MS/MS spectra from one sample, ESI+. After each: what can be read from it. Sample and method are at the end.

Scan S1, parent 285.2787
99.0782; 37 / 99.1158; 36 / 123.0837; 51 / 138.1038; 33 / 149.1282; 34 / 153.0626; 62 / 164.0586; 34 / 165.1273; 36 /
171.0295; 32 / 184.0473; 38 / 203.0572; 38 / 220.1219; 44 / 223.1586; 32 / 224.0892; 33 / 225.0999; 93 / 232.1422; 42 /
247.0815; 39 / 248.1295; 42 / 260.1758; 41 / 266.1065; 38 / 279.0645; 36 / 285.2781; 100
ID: Tentative composition C18H37O2+. Some main peaks are unassigned, so the spectrum may be mixed. RT 78 s.

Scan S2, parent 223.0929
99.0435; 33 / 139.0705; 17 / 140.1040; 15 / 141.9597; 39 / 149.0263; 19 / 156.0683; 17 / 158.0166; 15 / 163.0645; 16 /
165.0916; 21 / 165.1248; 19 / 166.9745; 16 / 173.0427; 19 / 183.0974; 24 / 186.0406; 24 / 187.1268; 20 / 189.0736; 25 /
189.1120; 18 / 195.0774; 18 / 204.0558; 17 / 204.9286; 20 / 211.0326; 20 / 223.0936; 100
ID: Tentative composition C10H16NaO4+. This scan alone may not settle the call. Some main peaks are unassigned, so the spectrum may be mixed. RT 68 s.

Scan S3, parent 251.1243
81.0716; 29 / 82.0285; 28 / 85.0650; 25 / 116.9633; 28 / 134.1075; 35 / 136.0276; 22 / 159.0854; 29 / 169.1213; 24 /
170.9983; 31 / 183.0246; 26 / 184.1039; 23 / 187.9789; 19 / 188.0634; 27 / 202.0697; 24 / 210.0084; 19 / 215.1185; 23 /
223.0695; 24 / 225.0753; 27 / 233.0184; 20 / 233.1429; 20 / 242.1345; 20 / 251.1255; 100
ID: Tentative composition C12H20NaO4+. This scan alone may not settle the call. Some main peaks are unassigned, so the spectrum may be mixed. RT 65 s.

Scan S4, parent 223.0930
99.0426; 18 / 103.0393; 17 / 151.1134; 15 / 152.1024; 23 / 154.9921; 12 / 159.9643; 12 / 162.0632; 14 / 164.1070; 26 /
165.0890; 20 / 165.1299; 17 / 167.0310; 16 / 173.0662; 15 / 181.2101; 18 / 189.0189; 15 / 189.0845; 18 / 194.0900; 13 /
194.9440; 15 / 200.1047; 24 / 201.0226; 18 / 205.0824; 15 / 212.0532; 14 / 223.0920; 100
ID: Mass differences fit H2O to 205.0824, C4H8 to 167.0310. Low-mass fragments fit 103.0393 C4H7O3+. No formula scored well. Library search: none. RT 82 s.

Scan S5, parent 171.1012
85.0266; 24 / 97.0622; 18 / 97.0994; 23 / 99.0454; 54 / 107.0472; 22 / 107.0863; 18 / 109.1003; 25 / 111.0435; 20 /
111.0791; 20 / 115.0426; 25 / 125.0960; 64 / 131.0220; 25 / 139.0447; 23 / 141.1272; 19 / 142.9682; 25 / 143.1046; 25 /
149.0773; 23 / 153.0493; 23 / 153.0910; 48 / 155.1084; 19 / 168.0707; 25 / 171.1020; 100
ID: The ion is C9H15O3+. RT 68 s.

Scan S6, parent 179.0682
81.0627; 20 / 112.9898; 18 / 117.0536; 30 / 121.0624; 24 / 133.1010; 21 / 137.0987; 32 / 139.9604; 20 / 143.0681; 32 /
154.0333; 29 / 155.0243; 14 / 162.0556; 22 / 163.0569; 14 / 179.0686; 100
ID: Tentative composition C8H12NaO3+. This ion alone may not settle the call. RT 71 s.

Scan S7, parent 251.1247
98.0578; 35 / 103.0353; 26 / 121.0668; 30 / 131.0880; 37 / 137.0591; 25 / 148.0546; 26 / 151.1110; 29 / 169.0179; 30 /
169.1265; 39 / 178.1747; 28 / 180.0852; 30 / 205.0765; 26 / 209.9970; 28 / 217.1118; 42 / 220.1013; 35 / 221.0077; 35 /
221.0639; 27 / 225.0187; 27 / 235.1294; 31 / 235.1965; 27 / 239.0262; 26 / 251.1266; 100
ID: Tentative composition C12H20NaO4+. This scan alone may not settle the call. Some main peaks are unassigned, so the spectrum may be mixed. RT 66 s.

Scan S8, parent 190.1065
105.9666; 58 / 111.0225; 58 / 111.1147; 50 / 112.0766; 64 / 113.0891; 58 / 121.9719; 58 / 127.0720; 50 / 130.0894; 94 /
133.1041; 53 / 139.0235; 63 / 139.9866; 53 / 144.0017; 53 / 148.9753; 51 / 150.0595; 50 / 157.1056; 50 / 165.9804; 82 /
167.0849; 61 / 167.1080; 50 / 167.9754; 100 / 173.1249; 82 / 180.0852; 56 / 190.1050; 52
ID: Tentative composition C8H16NO4+. This scan alone may not settle the call. Some main peaks are unassigned, so the spectrum may be mixed. RT 66 s.

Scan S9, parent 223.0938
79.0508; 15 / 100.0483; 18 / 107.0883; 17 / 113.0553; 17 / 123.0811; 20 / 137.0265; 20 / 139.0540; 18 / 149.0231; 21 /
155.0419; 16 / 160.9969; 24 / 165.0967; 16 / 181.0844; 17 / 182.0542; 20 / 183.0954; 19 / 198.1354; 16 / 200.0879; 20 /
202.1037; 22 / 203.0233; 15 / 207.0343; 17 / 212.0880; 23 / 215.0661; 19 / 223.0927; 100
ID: Tentative composition C10H16NaO4+. This scan alone may not settle the call. Some main peaks are unassigned, so the spectrum may be mixed. RT 69 s.

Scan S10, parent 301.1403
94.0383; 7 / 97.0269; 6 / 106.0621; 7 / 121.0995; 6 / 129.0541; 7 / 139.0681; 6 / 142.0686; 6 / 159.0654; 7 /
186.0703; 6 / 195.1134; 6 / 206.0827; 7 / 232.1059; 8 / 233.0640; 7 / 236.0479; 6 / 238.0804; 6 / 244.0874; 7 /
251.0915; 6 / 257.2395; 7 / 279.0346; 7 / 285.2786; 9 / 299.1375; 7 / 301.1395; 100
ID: Tentative composition C16H22NaO4+. This scan alone may not settle the call. RT 82 s.

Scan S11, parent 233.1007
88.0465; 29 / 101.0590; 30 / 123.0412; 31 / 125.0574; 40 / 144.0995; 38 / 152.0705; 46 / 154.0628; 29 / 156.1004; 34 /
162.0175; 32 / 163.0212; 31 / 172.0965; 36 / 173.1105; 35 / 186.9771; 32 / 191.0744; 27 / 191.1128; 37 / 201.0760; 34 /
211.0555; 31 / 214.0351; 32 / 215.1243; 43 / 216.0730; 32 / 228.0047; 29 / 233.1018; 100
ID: Mass differences fit NH3 to 216.0730, C5H8O4 to 101.0590. No formula scored well. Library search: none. RT 74 s.

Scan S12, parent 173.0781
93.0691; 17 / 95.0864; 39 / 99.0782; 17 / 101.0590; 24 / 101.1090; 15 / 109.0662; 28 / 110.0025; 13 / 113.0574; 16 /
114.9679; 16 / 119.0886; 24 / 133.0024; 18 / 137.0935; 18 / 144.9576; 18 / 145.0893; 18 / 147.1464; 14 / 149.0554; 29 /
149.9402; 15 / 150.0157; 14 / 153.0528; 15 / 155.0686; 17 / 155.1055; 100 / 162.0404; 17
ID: Mass differences fit C2H4O2 to 113.0574, C2H2O3 to 99.0782. Low-mass fragments fit 93.0691 C7H9+. No formula scored well. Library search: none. RT 64 s.

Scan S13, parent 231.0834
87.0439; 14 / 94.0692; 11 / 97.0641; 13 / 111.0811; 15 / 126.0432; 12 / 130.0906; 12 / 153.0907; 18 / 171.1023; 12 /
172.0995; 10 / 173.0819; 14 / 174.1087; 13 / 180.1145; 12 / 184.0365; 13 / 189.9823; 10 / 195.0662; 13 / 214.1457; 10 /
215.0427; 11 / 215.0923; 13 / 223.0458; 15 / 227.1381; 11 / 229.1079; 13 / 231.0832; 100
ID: Low-mass fragments fit 87.0439 C4H7O2+. No formula scored well. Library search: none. RT 82 s.

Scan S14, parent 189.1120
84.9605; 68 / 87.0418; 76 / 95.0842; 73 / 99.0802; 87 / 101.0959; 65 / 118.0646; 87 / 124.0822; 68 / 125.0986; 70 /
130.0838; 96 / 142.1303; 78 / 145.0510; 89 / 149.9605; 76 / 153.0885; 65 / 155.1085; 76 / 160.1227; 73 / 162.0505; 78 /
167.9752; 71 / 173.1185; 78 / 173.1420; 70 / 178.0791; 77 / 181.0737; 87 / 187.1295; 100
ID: Tentative composition C9H17O4+. Some main peaks are unassigned, so the spectrum may be mixed. RT 82 s.

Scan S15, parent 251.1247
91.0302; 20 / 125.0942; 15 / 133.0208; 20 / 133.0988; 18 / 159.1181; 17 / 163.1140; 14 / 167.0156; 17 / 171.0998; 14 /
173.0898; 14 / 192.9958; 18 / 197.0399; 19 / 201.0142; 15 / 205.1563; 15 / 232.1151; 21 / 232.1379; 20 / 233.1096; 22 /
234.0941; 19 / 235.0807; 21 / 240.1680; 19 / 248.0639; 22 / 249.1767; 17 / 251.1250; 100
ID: Tentative composition C12H20NaO4+. This scan alone may not settle the call. Some main peaks are unassigned, so the spectrum may be mixed. RT 68 s.

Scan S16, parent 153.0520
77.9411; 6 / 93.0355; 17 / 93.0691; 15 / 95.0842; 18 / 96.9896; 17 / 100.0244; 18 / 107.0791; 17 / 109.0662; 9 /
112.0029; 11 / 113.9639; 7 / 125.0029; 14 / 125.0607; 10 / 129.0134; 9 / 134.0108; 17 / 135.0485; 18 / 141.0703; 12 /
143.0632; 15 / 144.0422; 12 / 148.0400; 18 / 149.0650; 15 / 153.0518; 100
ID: Tentative composition C6H10NaO3+. This scan alone may not settle the call. Some main peaks are unassigned, so the spectrum may be mixed. RT 73 s.

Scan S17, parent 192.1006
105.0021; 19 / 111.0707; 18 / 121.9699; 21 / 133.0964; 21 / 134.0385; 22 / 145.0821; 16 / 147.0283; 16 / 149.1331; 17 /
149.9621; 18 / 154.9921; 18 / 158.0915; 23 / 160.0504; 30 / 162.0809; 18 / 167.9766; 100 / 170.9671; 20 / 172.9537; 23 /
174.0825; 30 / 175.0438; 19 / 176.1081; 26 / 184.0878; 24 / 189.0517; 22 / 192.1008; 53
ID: No formula scored well. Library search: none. RT 77 s.

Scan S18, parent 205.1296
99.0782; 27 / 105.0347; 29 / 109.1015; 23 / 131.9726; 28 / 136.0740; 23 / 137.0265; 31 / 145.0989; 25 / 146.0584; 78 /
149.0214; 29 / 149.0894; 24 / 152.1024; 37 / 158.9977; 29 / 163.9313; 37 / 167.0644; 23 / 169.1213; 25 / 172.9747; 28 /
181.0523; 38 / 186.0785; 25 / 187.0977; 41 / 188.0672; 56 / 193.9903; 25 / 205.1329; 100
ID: Low-mass fragments fit 109.1015 C8H13+. No formula scored well. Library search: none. RT 71 s.

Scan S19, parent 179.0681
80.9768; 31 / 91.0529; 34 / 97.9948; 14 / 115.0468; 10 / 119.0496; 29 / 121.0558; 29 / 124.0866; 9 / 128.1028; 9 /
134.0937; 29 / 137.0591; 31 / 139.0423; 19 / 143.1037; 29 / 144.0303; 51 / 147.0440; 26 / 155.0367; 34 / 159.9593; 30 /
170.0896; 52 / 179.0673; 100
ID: Tentative composition C8H12NaO3+. This ion alone may not settle the call. RT 76 s.

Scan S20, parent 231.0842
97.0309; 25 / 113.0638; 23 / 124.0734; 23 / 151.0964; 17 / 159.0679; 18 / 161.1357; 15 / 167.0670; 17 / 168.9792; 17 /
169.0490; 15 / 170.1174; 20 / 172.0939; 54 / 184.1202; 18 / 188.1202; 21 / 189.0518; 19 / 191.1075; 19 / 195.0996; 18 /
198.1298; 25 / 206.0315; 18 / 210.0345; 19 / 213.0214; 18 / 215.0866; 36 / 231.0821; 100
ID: Mass differences fit CH2O2 + H2O to 167.0670. No formula scored well. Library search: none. RT 68 s.

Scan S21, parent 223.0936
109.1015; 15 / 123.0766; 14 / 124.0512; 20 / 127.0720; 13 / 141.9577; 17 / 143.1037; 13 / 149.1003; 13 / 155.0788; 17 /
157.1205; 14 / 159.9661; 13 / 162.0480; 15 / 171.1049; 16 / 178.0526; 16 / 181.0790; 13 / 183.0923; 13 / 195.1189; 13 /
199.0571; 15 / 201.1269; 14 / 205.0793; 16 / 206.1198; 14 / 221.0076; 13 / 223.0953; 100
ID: Tentative composition C10H16NaO4+. This scan alone may not settle the call. RT 77 s.

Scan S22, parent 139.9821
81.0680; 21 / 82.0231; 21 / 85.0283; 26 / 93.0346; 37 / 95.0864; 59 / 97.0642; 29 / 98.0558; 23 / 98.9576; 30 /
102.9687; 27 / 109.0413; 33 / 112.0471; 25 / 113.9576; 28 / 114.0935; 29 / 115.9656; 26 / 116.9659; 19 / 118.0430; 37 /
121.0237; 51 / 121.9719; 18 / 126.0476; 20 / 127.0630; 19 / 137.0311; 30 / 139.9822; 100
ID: Mass differences fit H2O to 121.9719. No formula scored well. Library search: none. RT 82 s.

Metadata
Listed for the study as a whole: Homo sapiens, environmental samples
MS platform: maXis
Preparation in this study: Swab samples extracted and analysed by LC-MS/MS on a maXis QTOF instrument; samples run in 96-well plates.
Material: house wall surface
Data set: Amazon skin and environmental samples
Tags: Amazon, skin, environment
